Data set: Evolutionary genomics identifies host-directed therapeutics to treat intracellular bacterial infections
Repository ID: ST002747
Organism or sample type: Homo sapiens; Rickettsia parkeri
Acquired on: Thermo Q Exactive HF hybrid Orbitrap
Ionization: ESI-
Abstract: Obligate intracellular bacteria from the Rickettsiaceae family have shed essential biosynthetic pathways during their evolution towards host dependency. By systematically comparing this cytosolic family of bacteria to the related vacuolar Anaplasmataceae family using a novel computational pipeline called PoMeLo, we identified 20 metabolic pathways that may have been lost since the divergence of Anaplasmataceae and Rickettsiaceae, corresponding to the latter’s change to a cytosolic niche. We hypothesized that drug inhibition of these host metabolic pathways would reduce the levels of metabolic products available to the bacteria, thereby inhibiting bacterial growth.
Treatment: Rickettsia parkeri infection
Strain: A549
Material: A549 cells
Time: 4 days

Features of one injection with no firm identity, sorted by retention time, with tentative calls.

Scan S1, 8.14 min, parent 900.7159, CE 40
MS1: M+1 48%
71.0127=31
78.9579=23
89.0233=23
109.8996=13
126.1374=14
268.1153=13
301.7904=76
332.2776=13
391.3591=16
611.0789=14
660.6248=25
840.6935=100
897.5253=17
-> The ion is C51H98NO11-. This scan alone may not settle the call.

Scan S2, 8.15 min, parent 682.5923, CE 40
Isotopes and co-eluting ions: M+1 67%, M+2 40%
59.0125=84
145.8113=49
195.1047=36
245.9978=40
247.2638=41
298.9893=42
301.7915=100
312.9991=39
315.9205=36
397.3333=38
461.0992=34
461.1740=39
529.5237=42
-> Ion formula probably C42H81ClNO3-. This ion alone may not settle the call. Some main peaks are unassigned, so the spectrum may be mixed.

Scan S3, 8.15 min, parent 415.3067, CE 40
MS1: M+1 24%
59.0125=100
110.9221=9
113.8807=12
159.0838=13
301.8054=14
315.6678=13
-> Ion formula probably C23H43O6-. This scan alone may not settle the call.

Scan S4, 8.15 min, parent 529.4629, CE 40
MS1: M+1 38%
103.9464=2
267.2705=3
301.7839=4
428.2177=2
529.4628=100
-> Ion formula probably C35H61O3-. This scan alone may not settle the call.

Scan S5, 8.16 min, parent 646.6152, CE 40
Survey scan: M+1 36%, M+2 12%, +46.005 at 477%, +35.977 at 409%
67.8904=5
235.2070=16 C16H27O-
261.2224=7 C18H29O-
301.7680=9
301.8073=10
309.7219=5
349.3484=19
366.3738=13 C24H48NO-
367.3581=9 C24H47O2-
390.3792=6
392.3891=61 C26H50NO-
408.3813=6
598.6010=6
616.6040=7 C41H78NO2- (CH2O lost)
646.6154=100 C42H80NO3- precursor
-> A weak lead: Cer 42:2;O2, C42H81NO3, [M-H]-. Estimated probability 0.62.

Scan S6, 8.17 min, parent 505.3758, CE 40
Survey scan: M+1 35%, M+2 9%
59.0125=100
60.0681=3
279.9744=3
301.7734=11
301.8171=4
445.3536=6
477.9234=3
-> Ion formula probably C27H53O8-. This scan alone may not settle the call.

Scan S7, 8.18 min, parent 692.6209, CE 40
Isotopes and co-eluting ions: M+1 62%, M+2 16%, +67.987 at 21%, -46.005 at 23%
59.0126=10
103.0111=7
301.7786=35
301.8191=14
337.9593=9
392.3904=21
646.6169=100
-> The ion is C43H82NO5-. This scan alone may not settle the call.

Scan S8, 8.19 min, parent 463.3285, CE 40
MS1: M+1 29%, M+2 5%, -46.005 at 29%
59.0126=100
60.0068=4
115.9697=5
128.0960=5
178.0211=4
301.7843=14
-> Ion formula probably C24H47O8-.

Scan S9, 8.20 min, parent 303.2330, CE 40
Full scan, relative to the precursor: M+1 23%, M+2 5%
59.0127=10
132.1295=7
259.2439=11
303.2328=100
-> Ion formula probably C20H31O2-. May be an in-source fragment.

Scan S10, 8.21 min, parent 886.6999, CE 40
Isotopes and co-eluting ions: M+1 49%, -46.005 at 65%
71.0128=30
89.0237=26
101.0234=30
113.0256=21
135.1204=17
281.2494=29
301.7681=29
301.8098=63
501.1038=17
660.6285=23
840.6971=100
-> Ion formula probably C50H96NO11-. This scan alone may not settle the call.

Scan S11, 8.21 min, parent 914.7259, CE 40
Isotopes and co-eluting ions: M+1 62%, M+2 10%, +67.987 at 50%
78.9580=24 O3P-
189.8702=10
281.2490=26 C18H33O2-
292.9150=9
301.7782=37
363.3261=20 C24H43O2-
365.3422=54 C24H45O2-
391.3583=70 C26H47O2-
461.8961=9
466.3209=11 C27H47O4P-•
720.4483=9
833.1304=9
840.6803=100
-> The ion is C52H101NO9P-. Class: Glycerophospholipids. Estimated probability 0.96.

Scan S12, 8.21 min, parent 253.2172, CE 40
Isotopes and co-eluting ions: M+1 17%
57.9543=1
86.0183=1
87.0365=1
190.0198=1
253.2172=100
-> Ion formula probably C16H29O2-. This scan alone may not settle the call.

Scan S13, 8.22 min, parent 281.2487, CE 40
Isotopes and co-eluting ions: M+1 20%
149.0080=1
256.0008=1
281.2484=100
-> Ion formula probably C18H33O2-. This scan alone may not settle the call.

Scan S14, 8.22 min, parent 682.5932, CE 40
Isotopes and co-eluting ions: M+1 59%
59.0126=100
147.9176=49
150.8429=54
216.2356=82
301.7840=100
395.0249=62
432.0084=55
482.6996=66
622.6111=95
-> Reads as inorganic or metal-containing ion. This scan alone may not settle the call. Estimated probability 0.78.

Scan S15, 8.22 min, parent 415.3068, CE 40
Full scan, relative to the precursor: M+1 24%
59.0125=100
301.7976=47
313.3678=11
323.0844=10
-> Ion formula probably C23H43O6-.

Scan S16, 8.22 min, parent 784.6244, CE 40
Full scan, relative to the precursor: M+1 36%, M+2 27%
78.9579=17
301.8029=12
319.2974=7
337.3114=66 C22H41O2-
365.3414=100 C24H45O2-
784.6251=30 C45H87NO7P- precursor
-> Ion C45H87NO7P-, likely [M-H]- of C45H88NO7P; structure open. Class: Glycerophospholipids. Estimated probability 0.85.

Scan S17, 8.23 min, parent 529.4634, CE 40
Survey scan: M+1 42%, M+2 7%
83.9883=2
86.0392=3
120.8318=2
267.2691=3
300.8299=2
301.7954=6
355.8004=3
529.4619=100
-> Ion formula probably C35H61O3-. This scan alone may not settle the call.

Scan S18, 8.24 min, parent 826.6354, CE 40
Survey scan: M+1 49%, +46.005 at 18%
61.9875=9
78.9580=13 O3P-
253.2177=15 C16H29O2-
279.2328=100 C18H31O2-
295.0411=7
301.7733=31
301.8153=13
367.3592=26
525.4778=8
826.6369=17 C47H89NO8P- precursor
-> Ion C47H89NO8P-, likely [M-H]- of C47H90NO8P; structure open. Class: Glycerophospholipids. Estimated probability 0.84.

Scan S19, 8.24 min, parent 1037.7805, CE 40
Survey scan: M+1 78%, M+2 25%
231.7424=4
255.2356=7
279.2327=8 C18H31O2-
279.3159=5
281.2485=100 C18H33O2-
285.0674=5 C16H14O3P-
307.2643=9 C20H35O2-
309.2795=6 C20H37O2-
348.6729=4
373.3013=4
437.2902=5 C25H41O6-
602.6000=5
646.7238=4
1037.7778=39 C60H110O11P- precursor
-> [M-H]- of C60H111O11P; a weak lead is CCCCCC=CCC=CCCCCCCCCCC(=O)OC(COC(=O)CCCCCCCCCCCCCCC)COP(=O)(O)OCC(CO)OC(=O)CCCCCCCC=CCCCCCCCC or something close to it. Class: Glycerophospholipids. Estimated probability 0.52.
Structure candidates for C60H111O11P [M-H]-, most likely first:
CCCCCC=CCC=CCCCCCCCCCC(=O)OCC(COP(=O)(O)OCC(CO)OC(=O)CCCCCCCCCCCCCCC)OC(=O)CCCCCCCC=CCCCCCCCC: 13%
CCCCCC=CCC=CCCCCCCCCCC(=O)OC(COC(=O)CCCCCCCC=CCCCCCCCC)COP(=O)(O)OCC(CO)OC(=O)CCCCCCCCCCCCCCC: 12%
CCCCCCCCC=CCCCCCCCC(=O)OCC(COP(=O)(O)OCC(CO)OC(=O)CCCCCCCC=CCCCCCCCC)OC(=O)CCCCCCCC=CCCCCCCCC: 7%
CCCCCC=CCC=CCCCCCCCCCC(=O)OC(COC(=O)CCCCCCCCCCCCCCC)COP(=O)(O)OCC(CO)OC(=O)CCCCCCCC=CCCCCCCCC: 6%
CCCCCC=CCC=CCCCCCCCCCC(=O)OC(COC(=O)CCCCCCCCCC=CCCCCCCCC)COP(=O)(O)OCC(CO)OC(=O)CCCCCCCCCCCCC: 5%
other: 57%

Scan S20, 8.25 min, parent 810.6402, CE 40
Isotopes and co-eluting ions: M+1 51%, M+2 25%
78.9581=28 O3P-
365.3425=81 C24H45O2-
391.3585=100 C26H47O2-
716.4927=12
810.6392=30 C47H89NO7P- precursor
-> Ion C47H89NO7P-, likely [M-H]- of C47H90NO7P; structure open. Class: Glycerophospholipids. This scan alone may not settle the call. Estimated probability 0.81.

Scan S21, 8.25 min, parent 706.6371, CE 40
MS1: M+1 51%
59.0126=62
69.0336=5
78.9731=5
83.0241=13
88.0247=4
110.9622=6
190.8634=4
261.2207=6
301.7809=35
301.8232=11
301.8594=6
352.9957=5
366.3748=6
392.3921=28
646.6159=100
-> The ion is C44H84NO5-. This ion alone may not settle the call.

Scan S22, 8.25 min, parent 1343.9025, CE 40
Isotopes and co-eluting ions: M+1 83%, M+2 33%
96.9681=4
120.1304=2
152.9950=32 C3H6O5P-
171.1065=2
225.1850=3
253.1867=2
253.2173=100 C16H29O2-
281.2493=2
301.7840=9
301.8190=3
389.2090=11 C19H34O6P-
407.2196=3
615.3996=3
643.4354=33
671.4619=4
679.6935=2
699.4514=3
779.4268=3
1343.9021=44 C73H133O17P2- precursor
-> Ion C73H133O17P2-, likely [M-H]- of C73H134O17P2; structure open. Class: Glycerophospholipids. Estimated probability 0.80.
